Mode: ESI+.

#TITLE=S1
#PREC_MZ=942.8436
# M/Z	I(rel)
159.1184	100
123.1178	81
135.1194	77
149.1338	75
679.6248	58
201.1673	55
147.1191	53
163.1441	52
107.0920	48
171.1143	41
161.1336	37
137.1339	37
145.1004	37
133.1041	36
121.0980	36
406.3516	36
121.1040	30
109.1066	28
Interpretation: Ion formula C60H112NO6+; adduct and structure open. Some main peaks are unassigned, so the spectrum may be mixed. Eluted at 497 s. Collision energy 20.

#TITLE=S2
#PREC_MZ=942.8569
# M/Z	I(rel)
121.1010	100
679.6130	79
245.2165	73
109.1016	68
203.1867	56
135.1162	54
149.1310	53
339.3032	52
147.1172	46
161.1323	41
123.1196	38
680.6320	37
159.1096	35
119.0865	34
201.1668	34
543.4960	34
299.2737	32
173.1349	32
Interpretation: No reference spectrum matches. Formula: undetermined. By mass alone: 161.1323 C12H17+, 147.1172 C11H15+, 135.1162 C10H15+, 119.0865 C9H11+, 109.1016 C8H13+. Eluted at 499 s. Collision energy 20.

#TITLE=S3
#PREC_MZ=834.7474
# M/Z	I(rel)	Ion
561.4965	100
575.4990	91	C37H67O4+
537.4843	77	C34H65O4+
135.1183	35
562.4801	28	C35H64NO4+
537.4642	23
538.4976	23
576.4987	21	C36H66NO4+
554.3038	17
123.1211	9
562.5131	8
577.5071	6
563.4775	6
576.5381	5	C37H70NO3+
225.2284	5
317.2077	5
452.1024	5
133.1014	4	C10H13+
Interpretation: Ion formula probably C52H100NO6+. Class: Glycerolipids. Eluted at 499 s. Collision energy 20.

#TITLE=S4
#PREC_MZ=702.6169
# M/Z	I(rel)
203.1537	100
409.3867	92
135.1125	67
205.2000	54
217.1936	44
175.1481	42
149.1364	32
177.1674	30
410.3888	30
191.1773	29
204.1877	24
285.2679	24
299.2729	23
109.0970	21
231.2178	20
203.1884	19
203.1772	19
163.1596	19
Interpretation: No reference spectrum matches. Formula: undetermined. Eluted at 490 s. Collision energy 20.

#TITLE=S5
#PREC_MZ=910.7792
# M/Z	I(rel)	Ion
613.5020	100	C39H67NO4+•
615.5384	81	C40H71O4+
597.4740	68	C38H63NO4+•
205.1736	60
614.5383	46	C36H72NO6+
598.4825	34	C38H64NO4+
704.6375	33	C48H82NO2+
597.5114	29
894.7773	28
614.5071	28
616.5350	26
600.5004	21	C38H66NO4+
613.5338	21
895.7800	18
893.7734	18
425.1195	15
149.1366	15
261.2216	15	C18H29O+
Interpretation: Ion formula probably C58H104NO6+. Class: Glycerolipids. Eluted at 493 s. Collision energy 20.

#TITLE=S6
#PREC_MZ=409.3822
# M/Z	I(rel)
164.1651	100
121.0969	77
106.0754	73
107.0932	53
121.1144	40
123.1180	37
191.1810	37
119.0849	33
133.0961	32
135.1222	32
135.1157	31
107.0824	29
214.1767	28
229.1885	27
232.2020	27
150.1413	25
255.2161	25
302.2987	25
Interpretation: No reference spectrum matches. Formula: undetermined. By mass alone: 133.0961 C5H13N2O2+, 119.0849 C9H11+. Eluted at 491 s. Collision energy 20.

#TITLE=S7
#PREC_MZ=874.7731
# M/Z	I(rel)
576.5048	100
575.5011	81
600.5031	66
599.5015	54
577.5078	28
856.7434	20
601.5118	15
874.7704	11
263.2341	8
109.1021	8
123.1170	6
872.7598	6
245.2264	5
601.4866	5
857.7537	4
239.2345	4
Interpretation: Ion formula C55H102NO6+; adduct and structure open. What was isolated is the M+2 isotope of that ion. Eluted at 496 s. Collision energy 20.

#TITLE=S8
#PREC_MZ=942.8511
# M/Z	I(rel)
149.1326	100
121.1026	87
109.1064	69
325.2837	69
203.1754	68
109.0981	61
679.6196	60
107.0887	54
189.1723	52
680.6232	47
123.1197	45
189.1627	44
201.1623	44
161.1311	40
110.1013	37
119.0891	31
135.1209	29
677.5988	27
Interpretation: Ion formula C60H112NO6+; adduct and structure open. A better scan would help confirm this. Eluted at 498 s. Collision energy 20.

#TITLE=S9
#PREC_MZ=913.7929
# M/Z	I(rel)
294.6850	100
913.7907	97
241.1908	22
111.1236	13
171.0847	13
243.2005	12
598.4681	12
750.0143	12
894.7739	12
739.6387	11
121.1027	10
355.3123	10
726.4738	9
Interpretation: Ion formula probably C57H105N2O6+. Another ion of the same compound would help confirm this. Eluted at 498 s. Collision energy 20.

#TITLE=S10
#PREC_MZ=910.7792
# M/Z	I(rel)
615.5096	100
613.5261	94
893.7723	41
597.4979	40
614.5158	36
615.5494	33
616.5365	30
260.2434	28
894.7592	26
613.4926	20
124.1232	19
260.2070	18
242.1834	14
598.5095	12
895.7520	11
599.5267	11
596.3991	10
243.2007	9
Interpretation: Ion formula probably C58H104NO6+. A better scan would help confirm this. Eluted at 492 s. Collision energy 20.

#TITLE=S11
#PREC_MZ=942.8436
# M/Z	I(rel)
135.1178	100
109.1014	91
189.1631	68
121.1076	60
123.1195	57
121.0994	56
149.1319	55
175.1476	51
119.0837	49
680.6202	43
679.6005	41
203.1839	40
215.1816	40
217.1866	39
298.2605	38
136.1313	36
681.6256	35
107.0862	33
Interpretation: Ion formula C60H112NO6+; adduct and structure open. Eluted at 496 s. Collision energy 20.

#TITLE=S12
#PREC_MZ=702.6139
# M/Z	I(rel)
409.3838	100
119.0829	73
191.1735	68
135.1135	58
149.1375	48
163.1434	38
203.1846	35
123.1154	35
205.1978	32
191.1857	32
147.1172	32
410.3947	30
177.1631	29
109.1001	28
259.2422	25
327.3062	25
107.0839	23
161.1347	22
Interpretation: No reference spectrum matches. Formula: undetermined. By mass alone: 163.1434 C7H19N2O2+, 147.1172 C11H15+. Eluted at 489 s. Collision energy 20.

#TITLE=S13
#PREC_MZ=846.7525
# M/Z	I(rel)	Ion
573.4839	100	C37H65O4+
574.4895	52
551.4900	43
846.7607	16	C53H100NO6+ (precursor)
552.5112	15
573.4498	14
109.0977	11
551.5151	11
575.4897	10
317.2408	8
261.2110	6
812.8286	5
261.2266	5
Interpretation: Ion formula C53H100NO6+; adduct and structure open. Class: Glycerolipids. A better scan would help confirm this. Eluted at 493 s. Collision energy 20.

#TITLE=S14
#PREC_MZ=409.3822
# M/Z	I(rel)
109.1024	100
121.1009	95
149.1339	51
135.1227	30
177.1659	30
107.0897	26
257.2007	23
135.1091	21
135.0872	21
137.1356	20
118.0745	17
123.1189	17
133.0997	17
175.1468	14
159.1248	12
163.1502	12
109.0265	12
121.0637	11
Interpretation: Ion formula C30H49+; adduct and structure open. Some main peaks are unassigned, so the spectrum may be mixed. Eluted at 490 s. Collision energy 20.

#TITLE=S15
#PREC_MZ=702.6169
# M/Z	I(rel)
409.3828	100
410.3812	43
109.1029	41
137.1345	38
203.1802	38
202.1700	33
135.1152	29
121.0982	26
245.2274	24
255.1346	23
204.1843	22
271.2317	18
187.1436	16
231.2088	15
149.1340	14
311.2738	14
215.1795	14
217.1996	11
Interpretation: Ion formula probably C48H80NO2+. Eluted at 491 s. Collision energy 20.

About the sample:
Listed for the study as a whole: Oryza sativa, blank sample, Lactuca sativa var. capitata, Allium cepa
Mass spectrometer: Waters Xevo G2 Q-Tof
This injection: organism: Glehnia littoralis; tissue: leaf, stem
Title: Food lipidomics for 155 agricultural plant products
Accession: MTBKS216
